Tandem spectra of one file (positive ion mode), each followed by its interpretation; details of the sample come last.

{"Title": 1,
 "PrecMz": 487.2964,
 "ms2": [[375.1701, 1000, "C21H28O4P+ (loss of C8H16)"], [319.1086, 751, "C17H20O4P+ (loss of C12H24)"], [263.0466, 429], [376.1729, 325], [264.0481, 134], [431.2329, 123, "C25H36O4P+ (loss of C4H8)"], [320.1159, 108, "C17H21O4P+•"], [432.2349, 100], [485.2623, 55]]}
-> [M+H]+ of C29H43O4P; best candidate, uncertain: CC(C)(C)c1cc2c(c(C(C)(C)C)c1)OP(=O)(O)Oc1c(cc(C(C)(C)C)cc1C(C)(C)C)C2. (p = 0.58). Retention 452 s.
Chance of each structure for C29H43O4P [M+H]+: CC(C)(C)c1cc2c(c(C(C)(C)C)c1)OP(=O)(O)Oc1c(cc(C(C)(C)C)cc1C(C)(C)C)C2 58% | something else 42%

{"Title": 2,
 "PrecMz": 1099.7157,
 "ms2": [[204.0855, 1000, "C8H14NO5+"], [572.5240, 518], [186.0751, 303, "C8H12NO4+"], [554.5147, 271], [573.5262, 165], [366.1377, 163, "C14H24NO10+"], [205.0880, 97], [555.5187, 82], [126.0544, 54, "C6H8NO2+"], [138.0550, 53, "C7H8NO2+"], [144.0647, 53, "C6H10NO3+"], [282.2781, 52, "C18H36NO+"], [168.0647, 41, "C8H10NO3+"], [536.5076, 38], [574.5301, 37], [222.0956, 29], [187.0790, 26], [367.1427, 25]]}
-> Ion C54H103N2O20+, likely [M+H]+ of C54H102N2O20; structure open. (p = 0.71). Retention 515 s.

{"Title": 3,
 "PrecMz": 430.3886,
 "ms2": [[311.2938, 1000, "C20H39O2+ (loss of C5H13NO2)"], [312.2977, 316], [430.3868, 109, "C25H52NO4+ precursor"], [165.0888, 41, "C10H13O2+"], [313.3058, 31]]}
-> Tentatively bis(2-hydroxyethyl)-methyl-(2-octadecanoyloxyethyl)azanium, CCCCCCCCCCCCCCCCCC(=O)OCC[N+](C)(CCO)CCO or a related isomer (C25H52NO4, [M]+). (p = 0.62). Retention 431 s.
Chance of each structure: bis(2-hydroxyethyl)-methyl-(2-octadecanoyloxyethyl)azanium, CCCCCCCCCCCCCCCCCC(=O)OCC[N+](C)(CCO)CCO as [M]+ 62% | 2-(2-prop-2-enoxyethoxy)ethyl octadecanoate, C=CCOCCOCCOC(=O)CCCCCCCCCCCCCCCCC as [M+NH4]+ 4% | 2-[2-[2-(methylamino)ethoxy]ethoxy]ethyl octadecanoate, CCCCCCCCCCCCCCCCCC(=O)OCCOCCOCCNC as [M+H]+ 3% | something else 31%

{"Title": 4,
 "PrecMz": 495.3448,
 "ms2": [[495.3447, 1000, "C30H48NaO4+ precursor"], [455.3507, 678, "C30H47O3+ (loss of HNaO)"], [261.1838, 604, "C17H25O2+"], [437.3397, 423, "C30H45O2+ (loss of H3NaO2)"], [95.0839, 364, "C7H11+"], [289.2155, 345, "C19H29O2+"], [135.1158, 271, "C10H15+"], [243.1708, 261, "C15H24NaO+"], [207.1705, 236, "C12H24NaO+"], [219.1743, 228, "C15H23O+"], [189.1618, 226, "C14H21+"], [456.3576, 211], [287.1994, 191, "C19H27O2+"], [247.2057, 184, "C17H27O+"], [315.2303, 173, "C21H31O2+ (loss of C9H17NaO2)"], [121.1001, 172, "C9H13+"], [177.1639, 162], [175.1464, 161, "C13H19+"]]}
-> Ion C30H48NaO4+, likely [M+Na]+ of C30H48O4; structure open. (p = 0.76). Retention 412 s.
Chance of each structure for C30H48O4 [M+Na]+: Hederagenin, CC1(C)CCC2(C(=O)O)CCC3(C)C(=CCC4C5(C)CCC(O)C(C)(CO)C5CCC43C)C2C1 6% | CC1(C)CC(O)C2(C)CCC3(C)C(=CC(=O)C4C5(C)CCC(O)C(C)(CO)C5CCC43C)C2C1 5% | Maslinic acid, CC1(C)CCC2(C(=O)O)CCC3(C)C(=CCC4C5(C)CC(O)C(O)C(C)(C)C5CCC43C)C2C1 4% | Corosolic acid, CC1CCC2(C(=O)O)CCC3(C)C(=CCC4C5(C)CC(O)C(O)C(C)(C)C5CCC43C)C2C1C 3% | something else 82%

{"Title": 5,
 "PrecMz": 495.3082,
 "ms2": [[155.0095, 1000, "C3H8O5P+"], [98.9828, 378, "H4O4P+"], [173.0205, 194, "C3H10O6P+"], [495.3040, 132, "C24H48O8P+ precursor"], [161.1293, 55], [135.1184, 48]]}
-> Ion C24H48O8P+, likely [M+H]+ of C24H47O8P; structure open. (p = 0.81). Retention 419 s.

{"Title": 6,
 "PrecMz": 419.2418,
 "ms2": [[197.0793, 1000, "C10H13O4+"], [169.0860, 147, "C9H13O3+"], [95.0834, 132], [235.0956, 125, "C13H15O4+ (loss of C11H20O2)"], [182.0572, 111, "C9H10O4+•"], [231.1001, 110, "C14H15O3+ (loss of C10H20O3)"], [198.0811, 101], [154.0599, 94], [123.1153, 93, "C9H15+"], [189.0873, 76], [195.1029, 73], [187.0729, 68, "C12H11O2+"], [221.0781, 67, "C12H13O4+ (loss of C12H22O2)"], [199.0828, 64], [151.1115, 64, "C10H15O+"], [215.1086, 64], [191.0690, 63, "C11H11O3+"], [223.0943, 62, "C12H15O4+ (loss of C12H20O2)"]]}
-> Ion formula probably C24H35O6+. (p = 0.80). Retention 405 s.

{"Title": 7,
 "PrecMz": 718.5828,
 "ms2": [[538.5186, 1000, "C34H68NO3+ (loss of C6H12O6)"], [556.5292, 526, "C34H70NO4+ (loss of C6H10O5)"], [539.5218, 391], [284.2943, 319, "C18H38NO+"], [520.5079, 220, "C34H66NO2+ (loss of C6H14O7)"], [557.5311, 206], [266.2847, 89], [521.5113, 81], [540.5267, 75], [302.3043, 63, "C18H40NO2+"], [254.2459, 58, "C16H32NO+"], [300.2900, 51], [282.2786, 39], [264.2689, 37], [285.2997, 35], [252.2703, 32], [270.2809, 32], [558.5377, 32]]}
-> Probably HexCer 34:0;O3, C40H79NO9, as [M+H]+. (p = 0.76). Retention 561 s.

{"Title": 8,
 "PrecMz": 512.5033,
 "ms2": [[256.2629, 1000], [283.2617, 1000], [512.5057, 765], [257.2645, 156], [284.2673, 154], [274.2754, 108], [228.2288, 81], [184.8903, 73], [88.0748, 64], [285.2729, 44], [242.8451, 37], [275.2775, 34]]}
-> Candidate ion formulas, none certain: C32H66NO3+ (score 0.70, explains 59%). If right, neutral C32H65NO3, [M+H]+. Assuming C32H66NO3+: fragments: 283.2617 C18H35O2+, 256.2629 C16H34NO+, 88.0748 C4H10NO+. Retention 533 s.

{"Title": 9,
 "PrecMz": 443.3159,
 "ms2": [[151.0746, 1000, "C9H11O2+"], [191.1062, 219, "C12H15O2+"], [152.0787, 122], [219.1376, 43, "C14H19O2+"], [165.0895, 39], [192.1113, 39], [163.1107, 35], [123.0796, 30], [231.1353, 30], [177.0878, 29], [135.0778, 29], [128.9529, 27], [147.1167, 26], [161.1321, 26]]}
-> Tentatively CC(=CCCC1(C)CCc2c(C)c(O)cc(C)c2O1)CCC=C(C)CCCC(C)C(=O)O or a related isomer (C28H42O4, [M+H]+). (p = 0.51). Retention 458 s.
Chance of each structure for C28H42O4 [M+H]+: CC(=CCCC1(C)CCc2c(C)c(O)cc(C)c2O1)CCC=C(C)CCCC(C)C(=O)O 8% | COc1cc(C)c2c(c1)CCC(C)(CCC=C(C)CCC=C(C)CCCC(C)C(=O)O)O2 8% | CC(=CCCC1(C)CCc2cc(O)c(C)c(C)c2O1)CCC=C(C)CCCC(C)C(=O)O (in silico) 7% | COC(=O)C(C)CCCC(C)=CCCC(C)=CCCC1(C)CCc2cc(O)cc(C)c2O1 4% | something else 73%

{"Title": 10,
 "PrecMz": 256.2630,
 "ms2": [[256.2621, 1000, "C16H34NO+ precursor"], [88.0748, 116, "C4H10NO+ (loss of C12H24)"], [116.1062, 86, "C6H14NO+ (loss of C10H20)"], [102.0918, 67, "C5H12NO+ (loss of C11H22)"], [229.0482, 41]]}
-> [M+H]+ of C16H33NO; probably Palmitamide, CCCCCCCCCCCCCCCC(N)=O or a near isomer. (p = 0.81). Retention 462 s.
Chance of each structure for C16H33NO [M+H]+: Palmitamide, CCCCCCCCCCCCCCCC(N)=O 38% | something else 62%

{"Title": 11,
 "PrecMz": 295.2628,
 "ms2": [[295.2625, 1000, "C19H35O2+ precursor"], [279.2310, 100, "C18H31O2+ (loss of CH4)"], [111.0428, 48, "C6H7O2+ (loss of C13H28)"], [293.2498, 25], [280.2350, 21], [113.0578, 19], [83.0474, 17], [109.0992, 8], [139.0726, 8], [69.0695, 8, "C5H9+"], [97.0640, 7, "C6H9O+ (loss of C13H26O)"], [253.2208, 7], [107.0849, 7, "C8H11+ (loss of C11H24O2)"], [95.0867, 7], [137.0943, 6, "C9H13O+ (loss of C10H22O)"], [121.0636, 6, "C8H9O+ (loss of C11H26O)"], [81.0704, 6, "C6H9+"], [93.0664, 6]]}
-> Ion C19H35O2+, likely [M+H]+ of C19H34O2; structure open. This scan alone may not settle the call. (p = 0.72). Retention 445 s.

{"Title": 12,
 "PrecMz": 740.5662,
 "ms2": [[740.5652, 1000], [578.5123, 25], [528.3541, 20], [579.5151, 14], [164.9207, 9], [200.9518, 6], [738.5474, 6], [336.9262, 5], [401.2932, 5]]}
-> The ion is C40H79NNaO9+. This ion alone may not settle the call. Retention 561 s.

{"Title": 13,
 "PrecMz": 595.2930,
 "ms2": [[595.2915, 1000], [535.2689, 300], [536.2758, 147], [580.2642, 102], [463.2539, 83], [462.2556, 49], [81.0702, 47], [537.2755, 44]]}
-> Neutral losses: C2H4O2 to 535.2689. By mass alone: 81.0702 C6H9+. Retention 462 s.

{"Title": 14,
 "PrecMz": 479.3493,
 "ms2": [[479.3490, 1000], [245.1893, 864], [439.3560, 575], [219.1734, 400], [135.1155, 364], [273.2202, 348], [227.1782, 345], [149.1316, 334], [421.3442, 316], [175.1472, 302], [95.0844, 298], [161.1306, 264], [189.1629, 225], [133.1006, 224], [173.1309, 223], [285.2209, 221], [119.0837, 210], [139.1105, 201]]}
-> By mass alone: 173.1309 C13H17+, 149.1316 C11H17+, 135.1155 C10H15+, 133.1006 C10H13+, 95.0844 C7H11+. Candidate ion formulas, none certain: C32H47O3+ (score 0.40, explains 100%). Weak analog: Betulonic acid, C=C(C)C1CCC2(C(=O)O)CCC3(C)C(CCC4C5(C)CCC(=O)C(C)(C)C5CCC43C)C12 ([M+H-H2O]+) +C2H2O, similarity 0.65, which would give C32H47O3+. Retention 444 s.

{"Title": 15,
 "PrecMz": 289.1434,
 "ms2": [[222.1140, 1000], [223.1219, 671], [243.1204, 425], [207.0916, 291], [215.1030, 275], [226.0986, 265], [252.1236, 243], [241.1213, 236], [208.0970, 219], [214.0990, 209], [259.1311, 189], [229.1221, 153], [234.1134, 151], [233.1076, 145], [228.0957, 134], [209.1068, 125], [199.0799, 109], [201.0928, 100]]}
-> Neutral losses: CH2O to 259.1311, C2H4O2 to 229.1221. Retention 499 s.

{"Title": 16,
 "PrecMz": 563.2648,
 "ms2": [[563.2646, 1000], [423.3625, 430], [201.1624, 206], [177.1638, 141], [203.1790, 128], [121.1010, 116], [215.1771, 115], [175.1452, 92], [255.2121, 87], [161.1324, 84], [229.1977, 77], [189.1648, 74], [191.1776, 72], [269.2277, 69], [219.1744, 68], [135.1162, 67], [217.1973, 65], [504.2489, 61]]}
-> By mass alone: 161.1324 C12H17+, 135.1162 C10H15+, 121.1010 C9H13+. Retention 462 s.

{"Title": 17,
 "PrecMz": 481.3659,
 "ms2": [[481.3647, 1000, "C30H50NaO3+ precursor"], [163.1463, 320, "C12H19+"], [423.3628, 305], [203.1791, 258, "C15H23+"], [149.1310, 196, "C11H17+"], [135.1159, 188, "C10H15+"], [189.1629, 182, "C14H21+"], [161.1311, 182, "C12H17+"], [109.1002, 169, "C8H13+"], [217.1946, 168, "C16H25+"], [441.3693, 168], [229.1951, 165, "C17H25+"], [121.0991, 156], [215.1791, 149, "C16H23+"], [247.2045, 133, "C17H27O+"], [201.1644, 129], [107.0841, 126, "C8H11+"], [95.0849, 122, "C7H11+"]]}
-> Ion C30H50NaO3+, likely [M+Na]+ of C30H50O3; structure open. (p = 0.87). Retention 436 s.

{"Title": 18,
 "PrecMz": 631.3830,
 "ms2": [[455.3493, 1000], [456.3539, 282], [631.3790, 230, "C34H56NaO9+ precursor"], [199.0210, 97, "C6H8NaO6+"], [457.3268, 77], [458.3493, 47]]}
-> Ion C34H56NaO9+, likely [M+Na]+ of C34H56O9; structure open. (p = 0.84). Retention 426 s.

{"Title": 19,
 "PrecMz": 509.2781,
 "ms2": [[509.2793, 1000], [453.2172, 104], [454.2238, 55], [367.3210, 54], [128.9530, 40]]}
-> Ion formula probably C29H43NaO4P+. This ion alone may not settle the call. Retention 451 s.

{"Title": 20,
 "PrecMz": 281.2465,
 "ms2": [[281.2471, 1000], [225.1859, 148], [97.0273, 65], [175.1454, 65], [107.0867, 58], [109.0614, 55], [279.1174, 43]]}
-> Ion C18H33O2+, likely [M+H]+ of C18H32O2; structure open. Retention 414 s.

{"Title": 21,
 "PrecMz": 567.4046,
 "ms2": [[423.3615, 1000, "C30H47O+ (loss of C6H8O4)"], [201.1633, 835, "C15H21+"], [203.1791, 720, "C15H23+"], [424.3647, 532, "C30H48O+•"], [177.1631, 323, "C13H21+"], [215.1781, 281, "C16H23+"], [189.1620, 275, "C14H21+"], [161.1308, 240, "C12H17+"], [163.1461, 189, "C12H19+"], [145.0472, 184], [269.2264, 176, "C20H29+"], [95.0860, 175, "C7H11+"], [109.0995, 171, "C8H13+"], [241.1956, 161], [147.1159, 155, "C11H15+"], [229.1941, 145, "C17H25+"], [227.1773, 142, "C17H23+"], [119.0843, 140, "C9H11+"]]}
-> Ion formula probably C36H55O5+. (p = 0.88). Retention 463 s.
Chance of each structure for C36H56O6 [M+H-H2O]+: CC1=C(O)C(=O)CC(OC2CC(C)(C)CC3C4=CCC5C6(C)CCC(O)C(C)(CO)C6CCC5(C)C4(C)CCC23C)O1 14% | something else 86%

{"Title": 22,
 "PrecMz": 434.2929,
 "ms2": [[179.0358, 1000, "C6H11O4S+"], [196.0626, 205, "C6H14NO4S+"], [358.2431, 184], [120.0091, 164], [326.2713, 142], [280.2641, 125], [256.2624, 96, "C16H34NO+ (loss of C6H10O4S)"], [122.0253, 91, "C3H8NO2S+"], [133.0305, 89, "C5H9O2S+"], [89.0051, 81, "C3H5OS+"], [313.2706, 66, "C19H37O3+ (loss of C3H7NO2S)"], [181.0342, 59], [107.0136, 55], [257.2627, 52], [197.0652, 51], [360.2481, 46], [137.1347, 46]]}
-> Tentatively CCCCCCCCCCCCCCCC(=O)NC(CSCC(O)CO)C(=O)O or a related isomer (C22H43NO5S, [M+H]+). This scan alone may not settle the call. (p = 0.62). Retention 413 s.
Chance of each structure for C22H43NO5S [M+H]+: CCCCCCCCCCCCCCCC(=O)NC(CSCC(O)CO)C(=O)O 62% | CCCCCCCCCCCCCCCC(=O)NC(CSC(CO)CO)C(=O)O 4% | something else 34%

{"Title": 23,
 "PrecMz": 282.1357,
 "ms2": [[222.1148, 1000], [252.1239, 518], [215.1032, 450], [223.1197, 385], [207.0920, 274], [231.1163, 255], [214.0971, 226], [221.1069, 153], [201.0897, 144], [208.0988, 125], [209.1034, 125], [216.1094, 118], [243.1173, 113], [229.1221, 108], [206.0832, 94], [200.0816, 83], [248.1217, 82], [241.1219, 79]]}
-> Neutral losses: CH2O to 252.1239, C2H4O2 to 222.1148. Retention 461 s.

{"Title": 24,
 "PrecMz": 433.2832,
 "ms2": [[216.1356, 1000, "C14H18NO+"], [433.2841, 685, "C28H37N2O2+ precursor"], [375.2075, 574], [188.1055, 511, "C12H14NO+"], [377.2201, 509, "C24H29N2O2+ (loss of C4H8)"], [203.1163, 338, "C12H15N2O+"], [231.1487, 301, "C14H19N2O+"], [202.1190, 159], [217.1373, 155], [416.2571, 145, "C28H34NO2+ (loss of NH3)"], [232.1518, 139], [214.1227, 131, "C14H16NO+"], [376.2195, 131], [333.1605, 130], [378.2245, 129], [349.1897, 114, "C22H25N2O2+ (loss of C6H12)"], [417.2603, 96], [418.2630, 96]]}
-> Likely CCOc1ccc2c(c1)C(C)=CC(C)(C)N2c1cc(OCC)cc2c1NC(C)(C)C=C2C (C28H36N2O2, [M+H]+). (p = 0.71). Retention 514 s.
Chance of each structure for C28H36N2O2 [M+H]+: CCOc1ccc2c(c1)C(C)=CC(C)(C)N2c1cc(OCC)cc2c1NC(C)(C)C=C2C 71% | something else 29%

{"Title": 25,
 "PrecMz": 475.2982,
 "ms2": [[363.1713, 1000, "C20H28O4P+ (loss of C8H16)"], [251.0452, 847, "C12H12O4P+"], [307.1077, 815, "C16H20O4P+ (loss of C12H24)"], [364.1745, 217], [308.1114, 161], [252.0493, 133], [365.1871, 55, "C20H30O4P+ (loss of C8H14)"], [147.1151, 54, "C11H15+"]]}
-> Ion C28H44O4P+, likely [M+H]+ of C28H43O4P; structure open. Class: Organic phosphoric acids and derivatives. (p = 0.90). Retention 466 s.
Chance of each structure for C28H43O4P [M+H]+: bis(2,4-ditert-butylphenyl) hydrogen phosphate, CC(C)(C)c1ccc(OP(=O)(O)Oc2ccc(C(C)(C)C)cc2C(C)(C)C)c(C(C)(C)C)c1 30% | bis(2,6-ditert-butylphenyl) hydrogen phosphate, CC(C)(C)c1cccc(C(C)(C)C)c1OP(=O)(O)Oc1c(C(C)(C)C)cccc1C(C)(C)C 7% | CC(C)(C)CC(C)(C)c1ccc(OP(=O)(O)Oc2ccc(C(C)(C)CC(C)(C)C)cc2)cc1 4% | bis(3,5-ditert-butylphenyl) hydrogen phosphate, CC(C)(C)c1cc(OP(=O)(O)Oc2cc(C(C)(C)C)cc(C(C)(C)C)c2)cc(C(C)(C)C)c1 3% | something else 56%

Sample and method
Source: Mus musculus
MS platform: maXis
Time: day 15
Treatment: Salmonella infection
Extract: 50% methanol
Material: feces
Health: unhealthy (Salmonella infected)
Method: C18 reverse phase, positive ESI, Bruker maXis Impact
Sex: female
Title: SEED - Mouse Fecal Samples
Accession: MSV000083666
